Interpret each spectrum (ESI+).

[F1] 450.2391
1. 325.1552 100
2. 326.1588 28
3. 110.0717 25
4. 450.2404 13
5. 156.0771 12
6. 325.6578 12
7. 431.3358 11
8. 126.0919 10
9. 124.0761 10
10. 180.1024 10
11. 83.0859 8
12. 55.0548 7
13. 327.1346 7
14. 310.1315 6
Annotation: Fragments with one fitting formula: 156.0771 C6H10N3O2+, 126.0919 C7H12NO+, 124.0761 C7H10NO+, 110.0717 C5H8N3+, 83.0859 C6H11+, 55.0548 C4H7+. Tentative formulas, best first: C26H32N3O4+ (72% of fragment height). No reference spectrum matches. It comes off at 3.6 min.

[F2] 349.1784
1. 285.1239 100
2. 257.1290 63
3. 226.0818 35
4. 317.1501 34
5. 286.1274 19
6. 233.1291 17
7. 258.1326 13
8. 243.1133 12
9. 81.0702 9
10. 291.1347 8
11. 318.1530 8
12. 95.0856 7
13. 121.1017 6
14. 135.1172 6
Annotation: Fragments with one fitting formula: 135.1172 C10H15+, 121.1017 C9H13+, 95.0856 C7H11+, 81.0702 C6H9+. No formula scored well. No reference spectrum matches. It comes off at 3.6 min.

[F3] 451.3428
1. 341.2481 100
2. 323.2376 64
3. 109.1015 41 "C8H13+"
4. 359.2582 35
5. 95.0857 32 "C7H11+"
6. 81.0702 31 "C6H9+"
7. 342.2517 28
8. 159.1171 28 "C12H15+"
9. 381.2791 27 "C26H37O2+ (loss of CH10O3)"
10. 415.3217 26 "C27H43O3+ (loss of 2 H2O)"
11. 305.2267 26
12. 145.1015 25 "C11H13+"
13. 377.2693 24 "C23H37O4+ (loss of C4H10O)"
14. 213.1641 24 "C16H21+"
Annotation: Best ion formula, uncertain: C27H47O5+. A better scan would help confirm this. It comes off at 4.1 min.

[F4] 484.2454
1. 359.1609 100 "C19H23N2O5+"
2. 331.1659 28 "C18H23N2O4+"
3. 360.1644 26
4. 180.1025 21 "C10H14NO2+"
5. 126.0919 14 "C7H12NO+"
6. 194.0821 14 "C10H12NO3+"
7. 152.0710 12 "C8H10NO2+"
8. 55.0548 8 "C4H7+"
9. 83.0858 7 "C6H11+"
10. 166.0867 7 "C9H12NO2+"
11. 271.1442 7 "C16H19N2O2+"
12. 332.1692 7
13. 299.1397 5 "C17H19N2O3+"
14. 107.0859 5 "C8H11+"
Annotation: C26H34N3O6+; most likely C26H33N3O6 as [M+H]+. No structure assigned. Class: Tetrapyrroles and derivatives. It comes off at 3.6 min.

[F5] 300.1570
1. 300.1576 100 "precursor"
2. 81.0702 32 "C6H9+"
3. 95.0858 25 "C7H11+"
4. 121.1016 20 "C9H13+"
5. 107.0859 19 "C8H11+"
6. 180.1024 17 "C10H14NO2+"
7. 109.1015 17 "C8H13+"
8. 147.1174 16 "C11H15+"
9. 131.0860 15 "C10H11+"
10. 67.0547 15 "C5H7+"
11. 105.0701 14 "C8H9+"
12. 247.1698 14 "C16H23O2+ (loss of NNaO)"
13. 93.0702 13 "C7H9+"
14. 145.1018 13 "C11H13+"
Annotation: Likely O=C(CCCCc1ccc(O)c(O)c1)N1CCCCC1 (C16H23NO3, [M+Na]+). Another ion of the same compound would help confirm this. It comes off at 3.6 min.

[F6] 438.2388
1. 130.0657 100 "C9H8N+"
2. 126.0919 18 "C7H12NO+"
3. 291.1710 15 "C16H23N2O3+"
4. 131.0690 10
5. 309.1815 9 "C16H25N2O4+"
6. 166.0867 7 "C9H12NO2+"
7. 184.0974 5 "C9H14NO3+"
8. 83.0858 5 "C6H11+"
9. 95.0858 4
10. 180.1028 4
11. 168.1024 3
12. 107.0859 3
13. 142.0270 3
14. 292.1745 2
Annotation: C25H32N3O4+; most likely C25H31N3O4 as [M+H]+. No structure assigned. It comes off at 3.7 min.

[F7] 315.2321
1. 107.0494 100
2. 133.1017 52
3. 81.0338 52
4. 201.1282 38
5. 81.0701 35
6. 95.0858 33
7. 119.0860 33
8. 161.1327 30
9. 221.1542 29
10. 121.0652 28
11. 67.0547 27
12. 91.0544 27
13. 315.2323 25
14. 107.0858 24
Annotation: Fragments with one fitting formula: 161.1327 C12H17+, 133.1017 C10H13+, 121.0652 C8H9O+, 119.0860 C9H11+, 107.0858 C8H11+, 107.0494 C7H7O+, 95.0858 C7H11+, 91.0544 C7H7+, 81.0701 C6H9+, 81.0338 C5H5O+, 67.0547 C5H7+. No formula scored well. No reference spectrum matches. It comes off at 3.5 min.

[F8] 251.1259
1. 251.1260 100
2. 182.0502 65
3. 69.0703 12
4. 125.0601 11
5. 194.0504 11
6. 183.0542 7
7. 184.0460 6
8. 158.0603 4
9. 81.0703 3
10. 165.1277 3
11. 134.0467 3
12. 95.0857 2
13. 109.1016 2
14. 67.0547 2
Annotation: Best ion formula, uncertain: C12H20NaO4+. A better scan would help confirm this. It comes off at 3.8 min.

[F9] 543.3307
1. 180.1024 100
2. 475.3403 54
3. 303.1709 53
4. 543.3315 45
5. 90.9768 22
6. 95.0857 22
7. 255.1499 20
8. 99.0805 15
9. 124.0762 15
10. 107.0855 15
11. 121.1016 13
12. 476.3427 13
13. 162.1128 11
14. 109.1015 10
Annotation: Fragments with one fitting formula: 162.1128 C7H16NO3+, 124.0762 C7H10NO+, 121.1016 C9H13+, 109.1015 C8H13+, 107.0855 C8H11+, 99.0805 C6H11O+, 95.0857 C7H11+. No formula scored well. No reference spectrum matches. It comes off at 4.3 min.

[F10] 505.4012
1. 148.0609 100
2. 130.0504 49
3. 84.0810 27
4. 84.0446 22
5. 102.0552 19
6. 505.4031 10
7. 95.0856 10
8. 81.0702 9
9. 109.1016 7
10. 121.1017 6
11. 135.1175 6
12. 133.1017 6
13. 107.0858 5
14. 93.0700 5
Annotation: Fragments with one fitting formula: 148.0609 C5H10NO4+, 135.1175 C10H15+, 133.1017 C10H13+, 130.0504 C5H8NO3+, 121.1017 C9H13+, 109.1016 C8H13+, 107.0858 C8H11+, 102.0552 C4H8NO2+, 95.0856 C7H11+, 84.0810 C5H10N+, 84.0446 C4H6NO+, 81.0702 C6H9+. No formula scored well. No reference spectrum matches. It comes off at 4.4 min.

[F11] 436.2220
1. 144.0449 100 "C9H6NO+"
2. 130.0657 78 "C9H8N+"
3. 180.1024 20 "C10H14NO2+"
4. 145.0482 12
5. 291.1708 11 "C16H23N2O3+"
6. 126.0918 9 "C7H12NO+"
7. 311.1401 8 "C18H19N2O3+"
8. 166.0866 7 "C9H12NO2+"
9. 275.1763 6 "C16H23N2O2+"
10. 196.0975 5 "C10H14NO3+"
11. 83.0858 4 "C6H11+"
12. 168.1024 4 "C9H14NO2+"
13. 150.0918 4 "C9H12NO+"
14. 309.1812 4
Annotation: Best ion formula, uncertain: C25H30N3O4+. It comes off at 3.8 min.

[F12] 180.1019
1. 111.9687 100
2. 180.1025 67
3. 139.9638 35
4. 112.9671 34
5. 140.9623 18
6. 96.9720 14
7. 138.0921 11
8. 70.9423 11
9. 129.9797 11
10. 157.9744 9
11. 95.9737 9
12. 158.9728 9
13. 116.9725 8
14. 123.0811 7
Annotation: C10H14NO2+; most likely C10H13NO2 as [M+H]+. No structure assigned. Much of the strong signal is not assigned to this ion. It comes off at 4.5 min.

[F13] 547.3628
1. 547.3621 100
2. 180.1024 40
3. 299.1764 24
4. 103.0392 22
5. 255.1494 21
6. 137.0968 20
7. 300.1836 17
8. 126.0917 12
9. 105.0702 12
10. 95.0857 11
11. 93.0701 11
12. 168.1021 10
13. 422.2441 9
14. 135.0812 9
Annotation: Fragments with one fitting formula: 137.0968 C9H13O+, 135.0812 C9H11O+, 126.0917 C7H12NO+, 105.0702 C8H9+, 103.0392 C4H7O3+, 95.0857 C7H11+, 93.0701 C7H9+. No formula scored well. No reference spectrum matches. It comes off at 3.9 min.

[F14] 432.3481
1. 432.3480 100 "precursor"
2. 146.0275 35
3. 414.3375 26 "C27H44NO2+ (loss of H2O)"
4. 144.0449 23 "C9H6NO+"
5. 162.1280 18 "C11H16N+"
6. 415.3412 10
7. 140.1075 9 "C8H14NO+"
8. 309.1237 9
9. 100.0217 8
10. 293.2115 8 "C18H29O3+"
11. 166.0863 5 "C9H12NO2+"
12. 95.0858 5 "C7H11+"
13. 81.0701 5 "C6H9+"
14. 228.1059 4
Annotation: C27H46NO3+; most likely C27H45NO3 as [M+H]+. No structure assigned. Class: Steroids and steroid derivatives. It comes off at 3.8 min.

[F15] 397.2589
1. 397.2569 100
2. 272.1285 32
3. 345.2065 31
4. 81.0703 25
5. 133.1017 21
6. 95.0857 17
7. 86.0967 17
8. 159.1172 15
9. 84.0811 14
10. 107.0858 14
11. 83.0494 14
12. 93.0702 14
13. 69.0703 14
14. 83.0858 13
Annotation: Fragments with one fitting formula: 159.1172 C12H15+, 133.1017 C10H13+, 107.0858 C8H11+, 95.0857 C7H11+, 93.0702 C7H9+, 86.0967 C5H12N+, 84.0811 C5H10N+, 83.0858 C6H11+, 83.0494 C5H7O+, 81.0703 C6H9+, 69.0703 C5H9+. No formula scored well. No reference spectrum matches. It comes off at 3.6 min.

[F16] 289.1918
1. 289.1917 100 "precursor"
2. 257.1653 67 "C16H21N2O+ (loss of CH4O)"
3. 258.1728 36 "C16H22N2O+•"
4. 228.1262 36 "C14H16N2O+•"
5. 166.0866 24 "C9H12NO2+"
6. 135.0808 14 "C9H11O+"
7. 95.0857 14 "C7H11+"
8. 90.9768 11
9. 119.0859 10 "C9H11+"
10. 133.1018 10 "C10H13+"
11. 229.1325 10
12. 93.0701 9 "C7H9+"
13. 109.1016 8 "C8H13+"
14. 107.0858 7 "C8H11+"
Annotation: Best ion formula, uncertain: C17H25N2O2+. It comes off at 4.1 min.

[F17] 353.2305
1. 353.2307 100 "precursor"
2. 95.0858 13 "C7H11+"
3. 178.0326 11
4. 81.0702 11 "C6H9+"
5. 182.1181 11
6. 107.0857 10 "C8H11+"
7. 93.0701 9 "C7H9+"
8. 119.0859 8 "C9H11+"
9. 317.2119 7
10. 135.1173 7 "C10H15+"
11. 301.1808 7
12. 121.1015 7 "C9H13+"
13. 137.0603 7 "C8H9O2+"
14. 114.0666 7
Annotation: C18H34NaO5+; most likely C18H34O5 as [M+Na]+. No structure assigned. A better scan would help confirm this. It comes off at 3.7 min.

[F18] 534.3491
1. 383.3312 100
2. 401.3417 55
3. 384.3351 36
4. 81.0702 34 "C6H9+"
5. 109.1016 32 "C8H13+"
6. 463.2881 32 "C27H43O4S+ (loss of H9NO3)"
7. 365.3203 32
8. 95.0857 32 "C7H11+"
9. 121.1016 23 "C9H13+"
10. 159.1171 22 "C12H15+"
11. 161.1328 20 "C12H17+"
12. 145.1015 20 "C11H13+"
13. 69.0703 20 "C5H9+"
14. 93.0700 20 "C7H9+"
Annotation: Best ion formula, uncertain: C27H52NO7S+. A better scan would help confirm this. It comes off at 4.5 min.

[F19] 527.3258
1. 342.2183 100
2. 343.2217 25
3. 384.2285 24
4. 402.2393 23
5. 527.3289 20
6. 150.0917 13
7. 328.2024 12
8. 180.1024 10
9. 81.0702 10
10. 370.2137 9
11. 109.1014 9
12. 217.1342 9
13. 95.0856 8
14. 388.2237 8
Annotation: Fragments with one fitting formula: 150.0917 C9H12NO+, 109.1014 C8H13+, 95.0856 C7H11+, 81.0702 C6H9+. No formula scored well. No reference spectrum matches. It comes off at 4.1 min.

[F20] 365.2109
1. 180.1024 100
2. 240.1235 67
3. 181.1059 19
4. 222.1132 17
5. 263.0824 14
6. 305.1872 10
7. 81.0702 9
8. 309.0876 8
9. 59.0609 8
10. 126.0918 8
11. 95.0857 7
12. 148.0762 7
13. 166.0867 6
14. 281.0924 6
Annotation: Fragments with one fitting formula: 126.0918 C7H12NO+, 95.0857 C7H11+, 81.0702 C6H9+, 59.0609 C2H7N2+. No formula scored well. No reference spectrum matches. It comes off at 3.6 min.

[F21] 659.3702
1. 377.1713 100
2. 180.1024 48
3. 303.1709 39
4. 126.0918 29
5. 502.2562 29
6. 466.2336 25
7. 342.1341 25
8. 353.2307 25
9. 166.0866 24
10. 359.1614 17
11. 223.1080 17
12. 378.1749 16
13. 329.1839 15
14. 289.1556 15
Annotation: Fragments with one fitting formula: 126.0918 C7H12NO+. No formula scored well. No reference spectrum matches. It comes off at 3.7 min.

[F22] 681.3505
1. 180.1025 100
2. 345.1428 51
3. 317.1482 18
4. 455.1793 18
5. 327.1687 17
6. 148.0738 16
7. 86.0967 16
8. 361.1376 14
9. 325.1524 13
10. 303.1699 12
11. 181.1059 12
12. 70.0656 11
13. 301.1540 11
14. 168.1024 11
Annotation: Fragments with one fitting formula: 168.1024 C9H14NO2+, 86.0967 C5H12N+, 70.0656 C4H8N+. No formula scored well. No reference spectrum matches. It comes off at 3.6 min.

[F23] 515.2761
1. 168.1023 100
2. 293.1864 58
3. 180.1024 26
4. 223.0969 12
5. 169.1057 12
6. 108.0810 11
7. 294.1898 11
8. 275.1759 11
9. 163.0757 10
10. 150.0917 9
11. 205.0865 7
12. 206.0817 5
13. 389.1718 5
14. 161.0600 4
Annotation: Tentative formulas, best first: C28H39N2O7+ (82% of fragment height). Under C28H39N2O7+: peaks explained: 389.1718 C20H25N2O6+, 293.1864 C16H25N2O3+, 275.1759 C16H23N2O2+, 223.0969 C12H15O4+, 206.0817 C11H12NO3+, 205.0865 C12H13O3+, 180.1024 C10H14NO2+, 168.1023 C9H14NO2+, 163.0757 C10H11O2+, 161.0600 C10H9O2+, 150.0917 C9H12NO+, 108.0810 C7H10N+. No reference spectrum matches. It comes off at 3.7 min.

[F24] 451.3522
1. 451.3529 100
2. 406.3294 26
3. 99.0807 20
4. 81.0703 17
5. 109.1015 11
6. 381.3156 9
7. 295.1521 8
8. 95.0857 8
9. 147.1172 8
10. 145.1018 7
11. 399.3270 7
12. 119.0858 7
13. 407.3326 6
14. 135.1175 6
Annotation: Fragments with one fitting formula: 147.1172 C11H15+, 145.1018 C11H13+, 135.1175 C10H15+, 119.0858 C9H11+, 109.1015 C8H13+, 99.0807 C6H11O+, 95.0857 C7H11+, 81.0703 C6H9+. No formula scored well. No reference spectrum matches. It comes off at 4.6 min.

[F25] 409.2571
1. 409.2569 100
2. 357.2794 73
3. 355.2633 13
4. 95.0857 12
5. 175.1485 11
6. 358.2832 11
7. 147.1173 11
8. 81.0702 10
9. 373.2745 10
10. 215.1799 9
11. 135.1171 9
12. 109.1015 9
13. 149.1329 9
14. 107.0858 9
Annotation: Fragments with one fitting formula: 149.1329 C11H17+, 147.1173 C11H15+, 135.1171 C10H15+, 109.1015 C8H13+, 107.0858 C8H11+, 95.0857 C7H11+, 81.0702 C6H9+. No formula scored well. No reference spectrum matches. It comes off at 4.6 min.

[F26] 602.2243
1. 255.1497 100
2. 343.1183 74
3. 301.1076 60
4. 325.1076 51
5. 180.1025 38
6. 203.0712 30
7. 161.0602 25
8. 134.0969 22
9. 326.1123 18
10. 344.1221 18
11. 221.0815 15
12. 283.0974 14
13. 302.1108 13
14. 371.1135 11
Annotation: Fragments with one fitting formula: 134.0969 C9H12N+. No formula scored well. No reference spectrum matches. It comes off at 3.6 min.

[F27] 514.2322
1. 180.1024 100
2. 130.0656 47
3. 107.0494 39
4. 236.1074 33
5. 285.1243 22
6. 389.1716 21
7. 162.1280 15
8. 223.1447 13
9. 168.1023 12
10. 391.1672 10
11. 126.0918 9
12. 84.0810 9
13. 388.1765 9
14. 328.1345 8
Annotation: Fragments with one fitting formula: 162.1280 C11H16N+, 130.0656 C9H8N+, 126.0918 C7H12NO+, 107.0494 C7H7O+, 84.0810 C5H10N+. Tentative formulas, best first: C25H37KN3O6+ (100% of fragment height). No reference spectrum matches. It comes off at 3.5 min.

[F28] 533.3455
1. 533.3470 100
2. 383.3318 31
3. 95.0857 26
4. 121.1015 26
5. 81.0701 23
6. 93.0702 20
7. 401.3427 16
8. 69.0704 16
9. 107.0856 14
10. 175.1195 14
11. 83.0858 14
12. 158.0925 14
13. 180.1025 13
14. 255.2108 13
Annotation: Fragments with one fitting formula: 158.0925 C6H12N3O2+, 121.1015 C9H13+, 107.0856 C8H11+, 95.0857 C7H11+, 93.0702 C7H9+, 83.0858 C6H11+, 81.0701 C6H9+, 69.0704 C5H9+. Tentative formulas, best first: C27H45N6O5+ (95% of fragment height). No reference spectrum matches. It comes off at 4.3 min.

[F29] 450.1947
1. 362.1422 100 "C19H24NO4S+ (loss of C4H8O2)"
2. 408.1477 84 "C20H26NO6S+ (loss of C3H6)"
3. 266.0487 63 "C12H12NO4S+"
4. 290.1210 44 "C16H20NO2S+"
5. 280.0643 37 "C13H14NO4S+"
6. 289.2164 30 "C19H29O2+"
7. 336.1271 29 "C17H22NO4S+"
8. 292.0641 25 "C14H14NO4S+"
9. 409.1505 25
10. 363.1458 22
11. 81.0702 21 "C6H9+"
12. 271.2059 20 "C19H27O+"
13. 399.3264 17
14. 145.1015 17 "C11H13+"
Annotation: Best ion formula, uncertain: C23H32NO6S+. It comes off at 4.5 min.

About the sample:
Source: Homo sapiens
Mass spectrometer: Q Exactive
Preparation in this study: Feces extracted with methanol-water (1:1), sulfadimethoxine internal standard; reverse phase C18 LC, Q Exactive, electrospray positive mode.
This injection: extract: methanol-water (1:1); method: Q Exactive, C18 reverse phase, positive mode; treatment: omnivore diet; material: feces; material form: lyophilized
Data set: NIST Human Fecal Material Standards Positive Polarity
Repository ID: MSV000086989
